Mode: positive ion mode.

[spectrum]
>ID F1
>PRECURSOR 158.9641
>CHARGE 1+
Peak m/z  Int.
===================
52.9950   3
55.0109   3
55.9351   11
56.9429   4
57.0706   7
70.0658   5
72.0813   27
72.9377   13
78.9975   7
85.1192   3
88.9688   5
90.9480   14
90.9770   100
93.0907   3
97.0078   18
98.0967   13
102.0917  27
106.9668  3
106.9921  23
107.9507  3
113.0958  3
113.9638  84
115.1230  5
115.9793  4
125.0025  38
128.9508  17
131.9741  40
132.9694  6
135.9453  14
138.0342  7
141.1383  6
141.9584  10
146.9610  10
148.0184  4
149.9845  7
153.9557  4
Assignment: Reads as inorganic or metal-containing ion. RT 4.4 min.

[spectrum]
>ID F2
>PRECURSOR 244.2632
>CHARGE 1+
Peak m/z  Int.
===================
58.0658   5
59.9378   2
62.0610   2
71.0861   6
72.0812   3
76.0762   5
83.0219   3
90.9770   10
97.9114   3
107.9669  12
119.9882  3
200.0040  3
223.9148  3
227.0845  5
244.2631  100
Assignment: C15H34NO+; most likely C15H33NO as [M+H]+. No structure assigned. RT 4.4 min.

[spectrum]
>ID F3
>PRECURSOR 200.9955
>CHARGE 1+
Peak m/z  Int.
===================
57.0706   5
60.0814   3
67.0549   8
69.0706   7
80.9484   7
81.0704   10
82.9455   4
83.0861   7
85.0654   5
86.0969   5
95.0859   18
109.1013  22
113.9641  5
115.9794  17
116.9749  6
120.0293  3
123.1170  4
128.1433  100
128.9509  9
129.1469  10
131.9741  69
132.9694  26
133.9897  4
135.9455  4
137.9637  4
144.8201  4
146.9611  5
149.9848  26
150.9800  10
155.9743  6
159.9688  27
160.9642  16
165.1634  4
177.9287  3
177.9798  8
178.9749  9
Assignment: Reads as inorganic or metal-containing ion. RT 4.4 min.

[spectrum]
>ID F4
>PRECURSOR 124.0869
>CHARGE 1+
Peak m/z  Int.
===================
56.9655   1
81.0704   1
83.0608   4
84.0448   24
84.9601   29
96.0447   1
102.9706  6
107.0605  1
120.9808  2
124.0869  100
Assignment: Ion formula probably C6H10N3+. The call may need more than this one scan. RT 4.4 min.

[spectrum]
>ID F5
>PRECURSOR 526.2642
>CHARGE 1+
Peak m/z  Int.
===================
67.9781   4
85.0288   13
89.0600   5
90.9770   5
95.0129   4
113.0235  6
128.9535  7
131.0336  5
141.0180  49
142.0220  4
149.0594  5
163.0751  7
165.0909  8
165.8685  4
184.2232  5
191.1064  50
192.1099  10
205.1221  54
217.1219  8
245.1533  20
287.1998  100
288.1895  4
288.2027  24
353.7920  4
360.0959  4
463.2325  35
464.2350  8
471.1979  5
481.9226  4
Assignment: C26H40NO10+; most likely C26H36O10 as [M+NH4]+. No structure assigned. Class: Prenol lipids. RT 4.5 min.
Peak formulas, by exact mass: 463.2325: C25H35O8+ (CH5NO2 lost) | 287.1998: C19H27O2+ | 245.1533: C16H21O2+ | 217.1219: C14H17O2+ | 205.1221: C13H17O2+ | 191.1064: C12H15O2+ | 165.0909: C10H13O2+ | 163.0751: C10H11O2+ | 149.0594: C9H9O2+ | 141.0180: C6H5O4+ | 131.0336: C5H7O4+ | 113.0235: C5H5O3+ | 95.0129: C5H3O2+ | 89.0600: C4H9O2+ | 85.0288: C4H5O2+

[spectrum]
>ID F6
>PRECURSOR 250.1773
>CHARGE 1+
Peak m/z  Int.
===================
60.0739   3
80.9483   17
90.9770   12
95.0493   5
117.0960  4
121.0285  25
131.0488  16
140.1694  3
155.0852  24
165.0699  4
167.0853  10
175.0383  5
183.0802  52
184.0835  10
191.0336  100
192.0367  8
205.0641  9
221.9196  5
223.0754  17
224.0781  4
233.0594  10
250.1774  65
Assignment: The ion is C13H25NNaO2+. Another ion of the same compound would help confirm this. Much of the strong signal is not assigned to this ion. RT 4.5 min.

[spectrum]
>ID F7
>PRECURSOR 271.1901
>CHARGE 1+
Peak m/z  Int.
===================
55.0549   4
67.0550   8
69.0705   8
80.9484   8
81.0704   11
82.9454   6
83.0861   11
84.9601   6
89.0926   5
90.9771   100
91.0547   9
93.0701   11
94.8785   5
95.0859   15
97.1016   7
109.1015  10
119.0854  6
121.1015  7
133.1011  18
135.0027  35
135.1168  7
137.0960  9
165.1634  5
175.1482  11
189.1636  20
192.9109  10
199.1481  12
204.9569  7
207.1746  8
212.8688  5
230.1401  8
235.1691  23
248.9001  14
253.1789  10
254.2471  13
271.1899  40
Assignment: The ion is C15H27O4+. This scan alone may not settle the call. RT 4.5 min.

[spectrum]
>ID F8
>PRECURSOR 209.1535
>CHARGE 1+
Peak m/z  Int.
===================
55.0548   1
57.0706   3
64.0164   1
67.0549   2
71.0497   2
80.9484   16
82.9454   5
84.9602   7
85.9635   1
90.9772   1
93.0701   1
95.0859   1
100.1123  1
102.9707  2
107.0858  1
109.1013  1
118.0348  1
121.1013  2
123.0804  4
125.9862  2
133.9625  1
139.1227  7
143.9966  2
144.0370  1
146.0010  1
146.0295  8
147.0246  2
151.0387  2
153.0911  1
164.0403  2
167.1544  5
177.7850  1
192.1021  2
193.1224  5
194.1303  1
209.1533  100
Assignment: The ion is C13H21O2+. This scan alone may not settle the call. RT 4.6 min.

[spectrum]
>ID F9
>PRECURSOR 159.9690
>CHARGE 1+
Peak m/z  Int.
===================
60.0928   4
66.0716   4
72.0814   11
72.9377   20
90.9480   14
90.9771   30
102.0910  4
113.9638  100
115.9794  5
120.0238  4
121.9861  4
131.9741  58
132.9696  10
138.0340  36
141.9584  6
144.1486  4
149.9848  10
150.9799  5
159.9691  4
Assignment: Reads as inorganic or metal-containing ion. RT 4.6 min.

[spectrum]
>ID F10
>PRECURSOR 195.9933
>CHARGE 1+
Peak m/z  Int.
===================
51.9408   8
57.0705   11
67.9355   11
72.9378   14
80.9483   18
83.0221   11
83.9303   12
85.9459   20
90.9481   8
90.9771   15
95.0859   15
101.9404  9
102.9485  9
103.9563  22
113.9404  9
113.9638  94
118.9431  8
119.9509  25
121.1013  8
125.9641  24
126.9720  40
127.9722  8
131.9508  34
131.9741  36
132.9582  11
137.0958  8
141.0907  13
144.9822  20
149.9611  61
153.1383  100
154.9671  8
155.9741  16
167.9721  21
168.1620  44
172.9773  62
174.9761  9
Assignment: Reads as inorganic or metal-containing ion. RT 4.7 min.

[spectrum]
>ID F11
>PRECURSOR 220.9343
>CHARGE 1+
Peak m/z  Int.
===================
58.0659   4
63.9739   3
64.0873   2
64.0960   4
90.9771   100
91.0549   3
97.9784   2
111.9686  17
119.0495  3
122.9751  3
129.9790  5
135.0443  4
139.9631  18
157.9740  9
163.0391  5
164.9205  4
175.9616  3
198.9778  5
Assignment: Reads as inorganic or metal-containing ion. RT 4.7 min.

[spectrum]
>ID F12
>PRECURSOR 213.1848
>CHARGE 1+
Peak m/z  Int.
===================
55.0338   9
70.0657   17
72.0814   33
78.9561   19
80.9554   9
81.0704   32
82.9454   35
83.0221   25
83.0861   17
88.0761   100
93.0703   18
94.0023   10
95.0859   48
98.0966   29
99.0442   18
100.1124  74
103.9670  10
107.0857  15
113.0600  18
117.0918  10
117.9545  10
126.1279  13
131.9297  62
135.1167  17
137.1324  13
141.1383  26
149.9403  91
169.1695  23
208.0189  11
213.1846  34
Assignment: Fragments with one fitting formula: 141.1383 C8H17N2+, 137.1324 C10H17+, 113.0600 C6H9O2+, 99.0442 C5H7O2+, 95.0859 C7H11+, 81.0704 C6H9+. RT 4.7 min.

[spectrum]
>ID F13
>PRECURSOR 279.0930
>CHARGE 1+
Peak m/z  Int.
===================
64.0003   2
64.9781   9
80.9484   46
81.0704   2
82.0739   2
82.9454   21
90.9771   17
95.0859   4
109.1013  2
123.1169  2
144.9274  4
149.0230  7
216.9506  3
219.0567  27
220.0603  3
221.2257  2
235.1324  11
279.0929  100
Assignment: The ion is C18H16OP+. This scan alone may not settle the call. Much of the strong signal is not assigned to this ion. RT 4.7 min.

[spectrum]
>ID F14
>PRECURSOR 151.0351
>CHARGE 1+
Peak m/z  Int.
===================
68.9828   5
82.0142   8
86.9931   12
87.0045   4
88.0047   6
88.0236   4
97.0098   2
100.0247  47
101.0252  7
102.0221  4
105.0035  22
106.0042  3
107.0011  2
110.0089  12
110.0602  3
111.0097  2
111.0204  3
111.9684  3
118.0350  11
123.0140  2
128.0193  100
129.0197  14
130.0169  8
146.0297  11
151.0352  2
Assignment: Reads as magnesium adduct ion (MgC5H7N2O2+). RT 4.7 min.

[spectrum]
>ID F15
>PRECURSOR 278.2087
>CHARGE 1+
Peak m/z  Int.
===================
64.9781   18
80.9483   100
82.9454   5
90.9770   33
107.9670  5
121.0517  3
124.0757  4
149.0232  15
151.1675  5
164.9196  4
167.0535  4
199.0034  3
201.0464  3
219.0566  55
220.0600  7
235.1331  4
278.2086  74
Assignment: The ion is C15H29NNaO2+. Another ion of the same compound would help confirm this. Much of the strong signal is not assigned to this ion. RT 4.7 min.

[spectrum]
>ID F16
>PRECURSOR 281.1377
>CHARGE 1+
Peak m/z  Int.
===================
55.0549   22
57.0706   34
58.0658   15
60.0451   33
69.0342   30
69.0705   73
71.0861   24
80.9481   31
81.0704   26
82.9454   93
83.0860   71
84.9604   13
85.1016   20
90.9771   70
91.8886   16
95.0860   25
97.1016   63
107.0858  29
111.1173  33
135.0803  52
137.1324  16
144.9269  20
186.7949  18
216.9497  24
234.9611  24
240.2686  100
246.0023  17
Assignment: Ion formula probably C15H21O5+. This scan alone may not settle the call. RT 4.8 min.
Peak formulas, by exact mass: 137.1324: C10H17+ (C5H4O5 lost) | 135.0803: C9H11O+ (C6H10O4 lost) | 111.1173: C8H15+ (C7H6O5 lost) | 107.0858: C8H11+ (C7H10O5 lost) | 97.1016: C7H13+ (C8H8O5 lost) | 95.0860: C7H11+ (C8H10O5 lost) | 85.1016: C6H13+ (C9H8O5 lost) | 83.0860: C6H11+ (C9H10O5 lost) | 81.0704: C6H9+ | 71.0861: C5H11+ | 69.0705: C5H9+ | 69.0342: C4H5O+ | 57.0706: C4H9+ | 55.0549: C4H7+

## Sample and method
Organism: Homo sapiens
MS platform: Q Exactive
Material: blood plasma
Dataset: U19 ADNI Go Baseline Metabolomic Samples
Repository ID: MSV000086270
